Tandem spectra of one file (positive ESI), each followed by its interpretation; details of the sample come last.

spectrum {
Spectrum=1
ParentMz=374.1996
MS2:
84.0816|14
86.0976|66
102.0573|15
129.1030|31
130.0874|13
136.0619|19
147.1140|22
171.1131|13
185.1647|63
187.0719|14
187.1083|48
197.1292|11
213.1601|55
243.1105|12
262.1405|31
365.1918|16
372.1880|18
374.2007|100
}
By mass alone: 130.0874 C6H12NO2+, 129.1030 C6H13N2O+, 84.0816 C5H10N+. No confident formula. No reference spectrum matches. Elutes at 106 s.

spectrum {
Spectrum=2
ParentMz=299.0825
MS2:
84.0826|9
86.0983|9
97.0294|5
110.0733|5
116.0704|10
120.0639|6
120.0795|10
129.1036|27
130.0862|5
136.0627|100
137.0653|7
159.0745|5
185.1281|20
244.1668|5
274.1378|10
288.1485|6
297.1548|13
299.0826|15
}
Tentatively 5'-Methylthioinosine, CSCC1OC(n2cnc3c(=O)[nH]cnc32)C(O)C1O or a related isomer (C11H14N4O4S, [M+H]+). This spectrum alone may not be enough to confirm it. Elutes at 106 s.
Possible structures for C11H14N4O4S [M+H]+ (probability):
- 5'-Methylthioinosine, CSCC1OC(n2cnc3c(=O)[nH]cnc32)C(O)C1O (0.43)
- CSC1OC(Cn2cnc3c(=O)[nH]cnc32)C(O)C1O (0.04)
- something else (0.53)
Peak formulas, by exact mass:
- m/z 97.0294 C5H5O2+
- m/z 116.0704 C5H10NO2+
- m/z 130.0862 C6H12NO2+
- m/z 136.0627 C7H8N2O+•
- m/z 299.0826 C11H15N4O4S+ precursor

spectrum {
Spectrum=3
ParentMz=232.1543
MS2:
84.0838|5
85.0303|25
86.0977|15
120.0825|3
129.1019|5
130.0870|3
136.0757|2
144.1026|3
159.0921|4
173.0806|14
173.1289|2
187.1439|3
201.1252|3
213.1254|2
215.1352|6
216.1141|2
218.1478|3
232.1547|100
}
The ion is C11H22NO4+. Elutes at 107 s.

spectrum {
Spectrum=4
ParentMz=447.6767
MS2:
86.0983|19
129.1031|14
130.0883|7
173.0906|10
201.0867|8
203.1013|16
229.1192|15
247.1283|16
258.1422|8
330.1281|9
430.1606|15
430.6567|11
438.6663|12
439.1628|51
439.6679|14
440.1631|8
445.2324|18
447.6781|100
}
By mass alone: 129.1031 C6H13N2O+. No confident formula. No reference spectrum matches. Elutes at 107 s.

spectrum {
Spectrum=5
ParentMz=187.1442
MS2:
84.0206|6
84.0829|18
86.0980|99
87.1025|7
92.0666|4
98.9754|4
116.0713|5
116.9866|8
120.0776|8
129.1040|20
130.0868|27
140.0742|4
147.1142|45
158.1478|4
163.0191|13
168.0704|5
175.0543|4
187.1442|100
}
The ion is C9H19N2O2+. A better scan would help confirm this. Elutes at 107 s.

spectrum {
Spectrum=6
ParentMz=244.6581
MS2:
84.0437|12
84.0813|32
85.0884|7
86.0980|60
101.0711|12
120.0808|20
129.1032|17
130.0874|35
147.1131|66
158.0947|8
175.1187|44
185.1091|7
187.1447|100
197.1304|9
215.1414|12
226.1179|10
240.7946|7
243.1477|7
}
No confident formula. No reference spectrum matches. Elutes at 109 s.

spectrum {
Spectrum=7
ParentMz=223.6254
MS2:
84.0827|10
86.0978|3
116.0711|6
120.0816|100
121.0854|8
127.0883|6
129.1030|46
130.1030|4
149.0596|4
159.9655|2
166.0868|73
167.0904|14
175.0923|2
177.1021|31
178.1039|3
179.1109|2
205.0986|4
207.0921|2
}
No confident formula. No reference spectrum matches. Elutes at 110 s.

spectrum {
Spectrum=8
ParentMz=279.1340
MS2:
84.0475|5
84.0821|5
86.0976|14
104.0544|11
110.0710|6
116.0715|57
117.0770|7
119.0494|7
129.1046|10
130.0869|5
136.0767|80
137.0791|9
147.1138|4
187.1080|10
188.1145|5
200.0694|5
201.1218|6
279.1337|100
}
Tentatively tyrosyl-proline, NC(Cc1ccc(O)cc1)C(=O)N1CCCC1C(=O)O or a related isomer (C14H18N2O4, [M+H]+). Class: Carboxylic acids and derivatives. Elutes at 110 s.
Possible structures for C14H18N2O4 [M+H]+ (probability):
- tyrosyl-proline, NC(Cc1ccc(O)cc1)C(=O)N1CCCC1C(=O)O (0.45)
- C=CCC(NC(=O)C(N)Cc1ccc(O)cc1)C(=O)O (0.04)
- something else (0.51)
Peak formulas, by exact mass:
- m/z 86.0976 C5H12N+
- m/z 116.0715 C5H10NO2+
- m/z 119.0494 C8H7O+
- m/z 130.0869 C6H12NO2+
- m/z 136.0767 C8H10NO+
- m/z 147.1138 C6H15N2O2+
- m/z 187.1080 C8H15N2O3+
- m/z 279.1337 C14H19N2O4+ precursor

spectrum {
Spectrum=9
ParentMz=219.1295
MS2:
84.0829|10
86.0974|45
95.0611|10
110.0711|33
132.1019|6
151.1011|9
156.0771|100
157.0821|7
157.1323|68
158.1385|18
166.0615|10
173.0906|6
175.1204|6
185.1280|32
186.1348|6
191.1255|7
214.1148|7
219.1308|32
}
By mass alone: 86.0974 C5H12N+. No confident formula. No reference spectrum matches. Elutes at 110 s.

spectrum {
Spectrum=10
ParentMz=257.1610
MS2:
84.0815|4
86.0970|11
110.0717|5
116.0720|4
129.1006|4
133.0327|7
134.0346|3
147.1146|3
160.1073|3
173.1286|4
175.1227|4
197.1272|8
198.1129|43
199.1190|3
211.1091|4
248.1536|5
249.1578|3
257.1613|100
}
Likely formula C11H20N4O3 ([M+H]+, ion C11H21N4O3+). Class: Carboxylic acids and derivatives. A better scan would help confirm this. Elutes at 111 s.
Possible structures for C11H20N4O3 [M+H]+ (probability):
- N=C(N)NCCCCC(=O)N1CCCC1C(=O)O (in silico) (0.10)
- something else (0.90)
Peak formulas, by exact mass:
- m/z 84.0815 C5H10N+
- m/z 86.0970 C5H12N+
- m/z 110.0717 C5H8N3+
- m/z 116.0720 C5H10NO2+
- m/z 173.1286 C8H17N2O2+
- m/z 198.1129 C10H16NO3+
- m/z 211.1091 C10H15N2O3+
- m/z 257.1613 C11H21N4O3+ precursor

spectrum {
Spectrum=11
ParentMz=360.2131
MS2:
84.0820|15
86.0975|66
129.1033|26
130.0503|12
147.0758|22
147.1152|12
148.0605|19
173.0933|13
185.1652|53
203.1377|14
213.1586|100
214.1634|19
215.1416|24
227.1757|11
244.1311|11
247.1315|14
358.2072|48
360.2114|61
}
By mass alone: 130.0503 C5H8NO3+, 129.1033 C6H13N2O+, 86.0975 C5H12N+. No confident formula. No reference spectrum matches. Elutes at 111 s.

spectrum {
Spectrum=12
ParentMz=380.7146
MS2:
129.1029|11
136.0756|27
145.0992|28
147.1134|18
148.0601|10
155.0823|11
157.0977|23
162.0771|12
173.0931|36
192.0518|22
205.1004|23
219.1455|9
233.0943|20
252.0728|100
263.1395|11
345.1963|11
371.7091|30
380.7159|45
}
By mass alone: 157.0977 C7H13N2O2+, 155.0823 C7H11N2O2+, 147.1134 C6H15N2O2+, 129.1029 C6H13N2O+. No confident formula. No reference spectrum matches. Elutes at 112 s.

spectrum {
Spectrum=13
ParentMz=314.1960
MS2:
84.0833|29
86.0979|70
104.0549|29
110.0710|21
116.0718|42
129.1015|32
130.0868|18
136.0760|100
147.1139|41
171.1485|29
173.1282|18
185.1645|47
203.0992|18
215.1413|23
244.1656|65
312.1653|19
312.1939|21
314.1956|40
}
Ion formula probably C16H28NO5+. This spectrum alone may not be enough to confirm it. Elutes at 114 s.

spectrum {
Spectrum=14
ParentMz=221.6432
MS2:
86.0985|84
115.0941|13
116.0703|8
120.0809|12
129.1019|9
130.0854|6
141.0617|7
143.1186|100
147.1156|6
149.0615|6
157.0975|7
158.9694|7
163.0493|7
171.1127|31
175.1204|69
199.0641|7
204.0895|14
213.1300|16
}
No confident formula. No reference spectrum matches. Elutes at 114 s.

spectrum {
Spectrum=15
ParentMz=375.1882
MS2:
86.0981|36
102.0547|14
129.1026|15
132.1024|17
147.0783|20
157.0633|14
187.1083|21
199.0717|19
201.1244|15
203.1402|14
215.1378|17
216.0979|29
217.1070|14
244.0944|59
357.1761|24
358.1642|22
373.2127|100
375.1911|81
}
Ion formula probably C15H27N4O7+. Elutes at 114 s.
Peak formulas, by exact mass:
- m/z 102.0547 C4H8NO2+
- m/z 129.1026 C6H13N2O+
- m/z 132.1024 C6H14NO2+
- m/z 157.0633 C9H7N3+•
- m/z 187.1083 C8H15N2O3+
- m/z 199.0717 C8H11N2O4+
- m/z 201.1244 C9H17N2O3+
- m/z 203.1402 C9H19N2O3+
- m/z 216.0979 C8H14N3O4+
- m/z 217.1070 C10H17O5+
- m/z 244.0944 C9H14N3O5+
- m/z 357.1761 C15H25N4O6+
- m/z 375.1911 C15H27N4O7+ precursor

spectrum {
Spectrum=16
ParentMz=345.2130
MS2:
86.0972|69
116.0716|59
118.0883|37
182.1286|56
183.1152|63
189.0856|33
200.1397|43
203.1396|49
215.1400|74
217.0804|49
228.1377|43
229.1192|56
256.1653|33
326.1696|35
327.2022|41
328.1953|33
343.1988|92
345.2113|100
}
Mass differences fit H2O to 327.2022. By mass alone: 116.0716 C5H10NO2+, 86.0972 C5H12N+. Tentative formulas, best first: C15H29N4O5+ 0.32. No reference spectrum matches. Elutes at 115 s.

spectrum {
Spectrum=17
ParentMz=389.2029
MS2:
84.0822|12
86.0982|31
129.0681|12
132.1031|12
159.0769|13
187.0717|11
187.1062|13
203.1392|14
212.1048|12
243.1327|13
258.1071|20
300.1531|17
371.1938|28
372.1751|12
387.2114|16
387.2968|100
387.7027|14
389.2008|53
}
Mass differences fit H2O to 371.1938. By mass alone: 159.0769 C6H11N2O3+, 132.1031 C6H14NO2+. No confident formula. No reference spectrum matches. Elutes at 116 s.

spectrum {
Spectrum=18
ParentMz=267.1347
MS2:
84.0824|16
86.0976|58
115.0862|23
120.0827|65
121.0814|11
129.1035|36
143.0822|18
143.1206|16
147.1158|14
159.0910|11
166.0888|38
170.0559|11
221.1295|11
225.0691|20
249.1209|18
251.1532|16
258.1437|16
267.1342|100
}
Ion formula probably C13H19N2O4+. Elutes at 116 s.

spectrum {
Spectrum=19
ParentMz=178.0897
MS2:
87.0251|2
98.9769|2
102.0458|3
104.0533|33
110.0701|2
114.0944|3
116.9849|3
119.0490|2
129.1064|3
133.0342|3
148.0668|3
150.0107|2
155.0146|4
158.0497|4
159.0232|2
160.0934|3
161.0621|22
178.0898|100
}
The ion is C7H16NO2S+. A better scan would help confirm this. Elutes at 117 s.

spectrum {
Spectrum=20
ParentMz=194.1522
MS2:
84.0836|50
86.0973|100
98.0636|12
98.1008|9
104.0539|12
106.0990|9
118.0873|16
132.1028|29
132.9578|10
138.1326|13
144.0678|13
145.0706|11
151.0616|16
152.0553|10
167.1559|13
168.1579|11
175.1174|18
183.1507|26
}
By mass alone: 132.1028 C6H14NO2+, 118.0873 C5H12NO2+, 86.0973 C5H12N+. No confident formula. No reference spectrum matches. Elutes at 117 s.

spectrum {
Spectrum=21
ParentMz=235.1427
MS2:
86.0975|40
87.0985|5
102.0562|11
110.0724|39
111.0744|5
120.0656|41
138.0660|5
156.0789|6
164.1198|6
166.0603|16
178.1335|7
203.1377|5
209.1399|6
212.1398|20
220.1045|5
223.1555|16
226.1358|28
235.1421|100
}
By mass alone: 86.0975 C5H12N+. No confident formula. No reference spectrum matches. Elutes at 118 s.

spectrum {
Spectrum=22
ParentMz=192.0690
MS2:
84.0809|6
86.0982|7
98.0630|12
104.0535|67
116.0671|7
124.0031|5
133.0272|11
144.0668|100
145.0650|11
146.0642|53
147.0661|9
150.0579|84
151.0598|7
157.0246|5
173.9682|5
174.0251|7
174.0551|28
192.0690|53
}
[M+H]+ of C7H13NO3S, probably N-acetyl-dl-methionine, CSCCC(NC(C)=O)C(=O)O. Class: Carboxylic acids and derivatives. A better scan would help confirm this. Elutes at 118 s.
Possible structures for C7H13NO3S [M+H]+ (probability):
- N-acetyl-dl-methionine, CSCCC(NC(C)=O)C(=O)O (0.85)
- something else (0.15)
Peak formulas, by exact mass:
- m/z 84.0809 C5H10N+
- m/z 104.0535 C4H10NS+
- m/z 144.0668 C6H10NO3+
- m/z 146.0642 C6H12NOS+
- m/z 150.0579 C5H12NO2S+
- m/z 192.0690 C7H14NO3S+ precursor

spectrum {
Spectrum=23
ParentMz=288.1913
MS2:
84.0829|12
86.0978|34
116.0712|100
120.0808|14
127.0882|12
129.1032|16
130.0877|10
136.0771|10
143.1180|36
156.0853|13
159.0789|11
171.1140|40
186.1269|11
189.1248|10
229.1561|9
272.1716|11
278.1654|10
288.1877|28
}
Likely formula C13H25N3O4 ([M+H]+, ion C13H26N3O4+). A better scan would help confirm this. Elutes at 119 s.
Possible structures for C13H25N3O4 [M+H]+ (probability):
- Gly-Ile-Val, CCC(C)C(NC(=O)CN)C(=O)NC(C(=O)O)C(C)C (0.15)
- Gly-Leu-Val, CC(C)CC(NC(=O)CN)C(=O)NC(C(=O)O)C(C)C (0.06)
- Leu-Gly-Val, CC(C)CC(N)C(=O)NCC(=O)NC(C(=O)O)C(C)C (0.04)
- something else (0.75)
Peak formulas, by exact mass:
- m/z 116.0712 C5H10NO2+
- m/z 120.0808 C8H10N+
- m/z 129.1032 C6H13N2O+
- m/z 136.0771 C8H10NO+
- m/z 143.1180 C7H15N2O+
- m/z 171.1140 C8H15N2O2+
- m/z 189.1248 C8H17N2O3+
- m/z 229.1561 C11H21N2O3+

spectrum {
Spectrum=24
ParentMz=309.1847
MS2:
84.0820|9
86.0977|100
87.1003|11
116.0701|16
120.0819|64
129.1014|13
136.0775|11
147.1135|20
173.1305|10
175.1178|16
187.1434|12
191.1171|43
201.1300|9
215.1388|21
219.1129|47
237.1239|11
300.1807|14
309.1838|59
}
By mass alone: 147.1135 C6H15N2O2+, 120.0819 C8H10N+. No confident formula. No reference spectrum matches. Elutes at 120 s.

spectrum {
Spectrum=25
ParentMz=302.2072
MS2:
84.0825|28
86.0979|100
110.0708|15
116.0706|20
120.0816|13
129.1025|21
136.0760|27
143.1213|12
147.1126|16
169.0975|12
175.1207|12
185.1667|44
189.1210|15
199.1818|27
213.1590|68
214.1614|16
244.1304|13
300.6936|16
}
The ion is C14H28N3O4+. A better scan would help confirm this. Elutes at 122 s.

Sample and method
Species: Mus musculus
Mass spectrometer: maXis
Preparation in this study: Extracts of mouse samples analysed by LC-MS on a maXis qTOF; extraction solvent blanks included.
Sample metadata: genotype: wild type; model: MUP-uPA
Title: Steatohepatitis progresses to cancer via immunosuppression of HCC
Tags: HCC, NAFLD, NASH
